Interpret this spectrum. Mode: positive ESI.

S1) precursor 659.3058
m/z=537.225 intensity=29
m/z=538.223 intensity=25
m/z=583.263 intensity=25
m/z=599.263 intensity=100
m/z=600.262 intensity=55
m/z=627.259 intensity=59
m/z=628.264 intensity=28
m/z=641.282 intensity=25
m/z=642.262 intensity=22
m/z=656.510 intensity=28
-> Ion formula probably C36H43N4O8+. The call may need more than this one scan. It comes off at 9.7 min.
Peak assignments: 600.262 = C35H38NO8+ (loss of CH5N3)

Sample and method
Sample origin: Cyanobacteria
Mass spectrometer: maXis
Method: maXis instrument
Title: Cyanobacterial collection Plate31
